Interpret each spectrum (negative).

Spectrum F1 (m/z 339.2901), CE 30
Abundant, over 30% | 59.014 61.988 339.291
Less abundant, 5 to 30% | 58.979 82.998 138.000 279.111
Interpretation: Best ion formula, uncertain: C21H39O3-. A better scan would help confirm this. The spectrum may be mixed. RT = 42 s

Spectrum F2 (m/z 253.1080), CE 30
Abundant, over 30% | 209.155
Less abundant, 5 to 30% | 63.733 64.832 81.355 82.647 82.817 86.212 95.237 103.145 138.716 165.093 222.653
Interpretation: Best ion formula, uncertain: C13H17O5-. This ion alone may not settle the call. Some main peaks are unassigned, so the spectrum may be mixed. The spectrum may be mixed. RT = 42 s

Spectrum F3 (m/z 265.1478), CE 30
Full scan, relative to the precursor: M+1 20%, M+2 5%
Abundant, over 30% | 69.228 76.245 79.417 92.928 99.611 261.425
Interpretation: Best ion formula, uncertain: C12H25O4S-. A better scan would help confirm this. Some main peaks are unassigned, so the spectrum may be mixed. RT = 42 s

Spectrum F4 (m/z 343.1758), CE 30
Abundant, over 30% | 59.014 [C2H3O2-] 61.988
Less abundant, 5 to 30% | 79.040 [C2H7O3-] 167.035 [C8H7O4- loss of C9H20O3] 255.091 288.062 303.682
Interpretation: Best ion formula, uncertain: C17H27O7-. The spectrum may be mixed. RT = 42 s

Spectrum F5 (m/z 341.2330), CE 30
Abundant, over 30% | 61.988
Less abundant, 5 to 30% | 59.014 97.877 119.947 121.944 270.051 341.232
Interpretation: Ion formula C19H33O5-; adduct and structure open. A better scan would help confirm this. Some main peaks are unassigned, so the spectrum may be mixed. The spectrum may be mixed. RT = 42 s

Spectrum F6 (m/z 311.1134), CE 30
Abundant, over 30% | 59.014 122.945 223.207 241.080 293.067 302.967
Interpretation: Best ion formula, uncertain: C15H19O7-. This ion alone may not settle the call. The spectrum may be mixed. RT = 42 s

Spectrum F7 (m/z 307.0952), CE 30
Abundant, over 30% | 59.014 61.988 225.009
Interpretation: Best ion formula, uncertain: C13H20ClO6-. This ion alone may not settle the call. The spectrum may be mixed. RT = 42 s

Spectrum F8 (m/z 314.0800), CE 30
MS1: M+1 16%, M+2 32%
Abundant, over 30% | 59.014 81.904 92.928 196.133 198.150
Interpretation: Best ion formula, uncertain: C14H17ClNO5-. This ion alone may not settle the call. Some main peaks are unassigned, so the spectrum may be mixed. RT = 43 s

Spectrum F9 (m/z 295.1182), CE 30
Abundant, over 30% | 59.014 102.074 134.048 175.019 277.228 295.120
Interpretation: Best ion formula, uncertain: C15H19O6-. A better scan would help confirm this. The spectrum may be mixed. RT = 43 s

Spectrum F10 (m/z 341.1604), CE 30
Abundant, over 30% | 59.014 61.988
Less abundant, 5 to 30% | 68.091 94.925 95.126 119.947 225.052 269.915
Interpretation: Best ion formula, uncertain: C17H25O7-. A better scan would help confirm this. Some main peaks are unassigned, so the spectrum may be mixed. The spectrum may be mixed. RT = 43 s

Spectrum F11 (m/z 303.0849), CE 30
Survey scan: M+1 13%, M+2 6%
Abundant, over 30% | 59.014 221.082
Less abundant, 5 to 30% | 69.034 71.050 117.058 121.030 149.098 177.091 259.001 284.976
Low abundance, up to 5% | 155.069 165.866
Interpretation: No confident formula. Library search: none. RT = 43 s

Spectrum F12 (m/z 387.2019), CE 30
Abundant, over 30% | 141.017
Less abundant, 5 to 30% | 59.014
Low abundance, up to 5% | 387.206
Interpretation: Best ion formula, uncertain: C19H31O8-. Some main peaks are unassigned, so the spectrum may be mixed. The spectrum may be mixed. RT = 43 s

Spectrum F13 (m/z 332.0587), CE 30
Abundant, over 30% | 52.394 59.014 [C2H3O2-] 111.002 [C4H3N2S-]
Less abundant, 5 to 30% | 50.691 131.501
Interpretation: Best ion formula, uncertain: C11H15ClN5O3S-. This ion alone may not settle the call. The spectrum may be mixed. RT = 43 s

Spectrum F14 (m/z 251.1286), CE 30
Abundant, over 30% | 64.713 169.087 [C9H13O3- loss of C5H6O]
Interpretation: Best ion formula, uncertain: C14H19O4-. A better scan would help confirm this. The spectrum may be mixed. RT = 44 s.
Possible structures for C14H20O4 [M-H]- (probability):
  0.22 CC1CCCCC2C(=O)C=CC(O)C2CC(=O)O1
  0.03 CC1CCCCC2C(O)C=CC(=O)C2CC(=O)O1
  0.03 CC(=O)C1C(=O)CCC23OC2C(O)CC(C)C13C
  0.72 other

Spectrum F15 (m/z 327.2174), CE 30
Abundant, over 30% | 59.014 [C2H3O2-]
Less abundant, 5 to 30% | 101.119 143.826 320.719
Interpretation: Best ion formula, uncertain: C18H31O5-. The spectrum may be mixed. RT = 44 s

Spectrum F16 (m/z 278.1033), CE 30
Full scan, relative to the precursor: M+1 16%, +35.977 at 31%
Abundant, over 30% | 59.014 [C2H3O2-] 101.024 [C4H5O3- loss of C10H11NO2] 116.050 [C8H6N- loss of C6H10O5]
Less abundant, 5 to 30% | 55.959 58.040 71.014 [C3H3O2-] 115.039 [C5H7O3- loss of C9H9NO2] 146.082 [C6H12NO3- loss of C8H4O2] 147.086 179.908 262.968
Interpretation: Best ion formula, uncertain: C14H16NO5-. RT = 44 s.
Possible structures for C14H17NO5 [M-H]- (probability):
  0.25 iglu#1, OCC1OC(n2ccc3ccccc32)C(O)C(O)C1O
  0.75 other

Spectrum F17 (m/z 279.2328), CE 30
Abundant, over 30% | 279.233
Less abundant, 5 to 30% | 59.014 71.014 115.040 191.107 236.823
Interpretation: Ion formula C18H31O2-; adduct and structure open. A better scan would help confirm this. The spectrum may be mixed. RT = 44 s

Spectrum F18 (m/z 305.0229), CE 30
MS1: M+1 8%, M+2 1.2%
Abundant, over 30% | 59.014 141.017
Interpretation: Likely salt cluster ion: C8H12O8Na3-. RT = 44 s

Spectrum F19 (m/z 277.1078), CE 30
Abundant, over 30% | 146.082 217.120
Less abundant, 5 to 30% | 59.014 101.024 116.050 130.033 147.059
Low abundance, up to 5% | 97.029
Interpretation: Ion formula C15H17O5-; adduct and structure open. A better scan would help confirm this. Some main peaks are unassigned, so the spectrum may be mixed. The spectrum may be mixed. RT = 45 s

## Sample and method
MS platform: Thermo Orbitrap ID-X Tribrid
This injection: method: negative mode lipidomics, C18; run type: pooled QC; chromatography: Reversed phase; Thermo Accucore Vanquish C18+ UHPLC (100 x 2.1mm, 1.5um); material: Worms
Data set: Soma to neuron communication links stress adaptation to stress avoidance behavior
